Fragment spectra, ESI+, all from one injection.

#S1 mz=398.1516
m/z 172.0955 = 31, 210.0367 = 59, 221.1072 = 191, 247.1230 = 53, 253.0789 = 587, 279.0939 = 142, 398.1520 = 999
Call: Likely O=C(O)COCCN1CCN(C2=Nc3ccccc3Sc3ccccc32)CC1 (C21H23N3O3S, [M+H]+). Likely class: Benzothiazepines. Estimated probability 0.75. Elutes at 0.5 min.
Peaks: m/z 398.1520 precursor; m/z 253.0789 C15H13N2S+; m/z 247.1230 C17H15N2+; m/z 221.1072 C15H13N2+; m/z 210.0367 C13H8NS+ from *C1=Nc2ccccc2Sc2ccccc21
Candidates for C21H23N3O3S [M+H]+, with the chance of each: O=C(O)COCCN1CCN(C2=Nc3ccccc3Sc3ccccc32)CC1, p=0.75; other, p=0.25

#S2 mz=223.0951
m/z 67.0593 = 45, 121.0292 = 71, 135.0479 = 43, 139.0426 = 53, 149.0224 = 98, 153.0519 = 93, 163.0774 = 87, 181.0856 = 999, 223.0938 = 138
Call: Losses from the precursor: C2H2O to 181.0856. Formula candidates: C12H15O4+ (score 0.91, explains 44%). If right, neutral C12H14O4, [M+H]+. If C12H15O4+: peaks explained: 181.0856 C10H13O3+, 149.0224 C8H5O3+, 121.0292 C7H5O2+. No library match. Elutes at 0.5 min.

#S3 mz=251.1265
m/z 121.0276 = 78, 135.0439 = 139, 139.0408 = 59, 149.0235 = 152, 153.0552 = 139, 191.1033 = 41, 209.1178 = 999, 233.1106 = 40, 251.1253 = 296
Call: Ion C14H19O4+, likely [M+H]+ of C14H18O4; structure open. Estimated probability 0.85. Elutes at 0.5 min.
Peaks: m/z 251.1253 precursor; m/z 209.1178 C12H17O3+; m/z 153.0552 C8H9O3+; m/z 149.0235 C8H5O3+; m/z 135.0439 C8H7O2+; m/z 121.0276 C7H5O2+

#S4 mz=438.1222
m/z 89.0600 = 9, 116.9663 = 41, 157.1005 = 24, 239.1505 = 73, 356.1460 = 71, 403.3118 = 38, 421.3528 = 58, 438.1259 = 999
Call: Ion formula C21H25KN3O3S+; adduct and structure open. Another ion of the same compound would help confirm this. Elutes at 0.5 min.

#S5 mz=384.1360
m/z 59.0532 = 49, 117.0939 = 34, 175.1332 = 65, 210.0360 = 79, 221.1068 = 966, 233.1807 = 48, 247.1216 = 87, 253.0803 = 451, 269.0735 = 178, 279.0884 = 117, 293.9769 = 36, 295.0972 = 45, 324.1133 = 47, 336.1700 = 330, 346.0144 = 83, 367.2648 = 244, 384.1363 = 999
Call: Formula candidates: C20H22N3O3S+ (score 0.55, explains 72%). If right, neutral C20H21N3O3S, [M+H]+. If C20H22N3O3S+: main product ions: 336.1700 C20H22N3O2+, 253.0803 C15H13N2S+, 247.1216 C17H15N2+, 221.1068 C15H13N2+, 210.0360 C13H8NS+. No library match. Elutes at 0.5 min.

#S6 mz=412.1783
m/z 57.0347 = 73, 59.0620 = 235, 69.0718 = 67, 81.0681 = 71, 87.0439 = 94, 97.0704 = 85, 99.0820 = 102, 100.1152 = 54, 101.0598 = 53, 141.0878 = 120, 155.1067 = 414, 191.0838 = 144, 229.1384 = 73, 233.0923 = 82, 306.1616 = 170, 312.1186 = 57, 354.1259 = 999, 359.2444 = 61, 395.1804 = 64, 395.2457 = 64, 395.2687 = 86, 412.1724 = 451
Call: Small ions: 99.0820 C6H11O+, 87.0439 C4H7O2+, 57.0347 C3H5O+. No formula scored well. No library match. Elutes at 0.5 min.

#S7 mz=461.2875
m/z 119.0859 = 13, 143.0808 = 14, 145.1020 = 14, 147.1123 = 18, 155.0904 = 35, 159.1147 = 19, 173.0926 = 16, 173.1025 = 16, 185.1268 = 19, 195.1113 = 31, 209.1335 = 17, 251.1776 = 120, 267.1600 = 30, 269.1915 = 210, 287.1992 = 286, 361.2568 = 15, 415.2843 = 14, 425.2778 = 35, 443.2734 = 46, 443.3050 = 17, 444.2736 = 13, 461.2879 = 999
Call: Ion formula probably C27H41O6+. A better scan would help confirm this. Estimated probability 0.80. Elutes at 0.5 min.
Peaks: m/z 461.2879 precursor; m/z 415.2843 C26H39O4+; m/z 361.2568 C19H37O6+; m/z 287.1992 C19H27O2+; m/z 269.1915 C19H25O+; m/z 267.1600 C15H23O4+; m/z 251.1776 C19H23+; m/z 209.1335 C16H17+; m/z 145.1020 C11H13+; m/z 119.0859 C9H11+

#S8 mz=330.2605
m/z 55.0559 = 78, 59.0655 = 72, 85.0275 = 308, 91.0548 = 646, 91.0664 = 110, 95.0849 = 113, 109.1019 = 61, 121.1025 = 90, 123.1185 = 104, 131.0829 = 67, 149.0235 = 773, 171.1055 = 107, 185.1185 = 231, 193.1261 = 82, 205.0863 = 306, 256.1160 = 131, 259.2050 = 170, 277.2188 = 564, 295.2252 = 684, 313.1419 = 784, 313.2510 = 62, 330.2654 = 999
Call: Ion formula C18H36NO4+; adduct and structure open. Estimated probability 0.98. Elutes at 0.6 min.
Peaks: m/z 330.2654 precursor; m/z 295.2252 C18H31O3+; m/z 277.2188 C18H29O2+; m/z 259.2050 C18H27O+; m/z 185.1185 C10H17O3+; m/z 121.1025 C9H13+; m/z 109.1019 C8H13+; m/z 95.0849 C7H11+; m/z 91.0548 C7H7+; m/z 85.0275 C4H5O2+

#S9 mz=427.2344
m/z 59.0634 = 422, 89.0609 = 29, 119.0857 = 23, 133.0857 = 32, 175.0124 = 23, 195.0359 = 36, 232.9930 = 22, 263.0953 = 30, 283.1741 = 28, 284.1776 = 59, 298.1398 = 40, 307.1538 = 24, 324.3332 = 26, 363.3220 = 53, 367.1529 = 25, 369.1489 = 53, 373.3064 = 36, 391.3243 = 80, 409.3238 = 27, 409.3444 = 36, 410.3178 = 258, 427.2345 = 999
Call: Small ions: 119.0857 C9H11+, 89.0609 C4H9O2+. No formula scored well. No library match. Elutes at 1.0 min.

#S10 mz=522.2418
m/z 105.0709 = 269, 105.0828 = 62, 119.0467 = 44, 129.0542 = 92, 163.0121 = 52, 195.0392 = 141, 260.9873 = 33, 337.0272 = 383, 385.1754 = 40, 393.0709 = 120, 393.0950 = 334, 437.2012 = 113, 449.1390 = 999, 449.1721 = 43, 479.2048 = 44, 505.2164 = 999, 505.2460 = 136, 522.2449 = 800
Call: Losses from the precursor: NH3 to 505.2164. Small ions: 105.0709 C8H9+. Formula candidates: C21H42NNaO10P+ (score 0.18, explains 92%). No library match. Elutes at 1.1 min.

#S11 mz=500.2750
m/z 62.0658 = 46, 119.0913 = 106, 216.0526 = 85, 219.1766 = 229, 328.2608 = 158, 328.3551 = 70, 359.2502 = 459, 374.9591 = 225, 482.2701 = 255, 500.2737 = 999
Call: Likely the lipid LPE 20:5 (C25H42NO7P, [M+H]+). A better scan would help confirm this. Estimated probability 0.73. Elutes at 1.2 min.
Peaks: m/z 500.2737 precursor; m/z 482.2701 C25H41NO6P+; m/z 219.1766 C15H23O+

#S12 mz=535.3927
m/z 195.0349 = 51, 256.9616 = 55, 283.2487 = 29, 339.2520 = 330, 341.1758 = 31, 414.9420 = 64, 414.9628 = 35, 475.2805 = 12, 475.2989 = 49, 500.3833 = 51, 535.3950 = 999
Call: Ion C30H56NaO6+, likely [M+Na]+ of C30H56O6; structure open. Another ion of the same compound would help confirm this. Estimated probability 0.75. Elutes at 1.4 min.

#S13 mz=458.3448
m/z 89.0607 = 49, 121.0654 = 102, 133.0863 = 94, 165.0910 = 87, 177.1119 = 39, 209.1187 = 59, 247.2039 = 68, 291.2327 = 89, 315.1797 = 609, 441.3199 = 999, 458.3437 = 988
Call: Losses from the precursor: NH3 to 441.3199. No formula scored well. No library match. Elutes at 1.7 min.

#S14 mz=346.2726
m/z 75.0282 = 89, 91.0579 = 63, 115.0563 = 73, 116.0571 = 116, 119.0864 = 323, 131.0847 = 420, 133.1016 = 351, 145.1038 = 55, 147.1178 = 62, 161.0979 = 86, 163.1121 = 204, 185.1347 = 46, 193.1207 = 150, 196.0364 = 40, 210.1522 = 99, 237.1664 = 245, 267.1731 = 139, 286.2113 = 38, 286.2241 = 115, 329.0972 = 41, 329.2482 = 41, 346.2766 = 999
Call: Ion formula probably C22H36NO2+. A better scan would help confirm this. Estimated probability 0.69. Elutes at 1.7 min.
Peaks: m/z 346.2766 precursor; m/z 329.2482 C22H33O2+; m/z 163.1121 C11H15O+; m/z 147.1178 C11H15+; m/z 133.1016 C10H13+; m/z 131.0847 C10H11+; m/z 119.0864 C9H11+

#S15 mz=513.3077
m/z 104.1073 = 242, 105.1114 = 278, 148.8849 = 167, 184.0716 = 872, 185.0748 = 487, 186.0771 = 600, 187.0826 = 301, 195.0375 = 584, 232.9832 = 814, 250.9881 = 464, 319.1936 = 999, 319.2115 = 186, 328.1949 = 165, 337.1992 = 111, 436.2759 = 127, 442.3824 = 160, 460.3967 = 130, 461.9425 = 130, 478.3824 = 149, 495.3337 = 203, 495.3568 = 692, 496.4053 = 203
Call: Small ions: 104.1073 C5H14NO+. Possible markers: 104.1073 (choline). No formula scored well. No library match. Elutes at 2.0 min.

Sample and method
Organism or sample type: Homo sapiens
Run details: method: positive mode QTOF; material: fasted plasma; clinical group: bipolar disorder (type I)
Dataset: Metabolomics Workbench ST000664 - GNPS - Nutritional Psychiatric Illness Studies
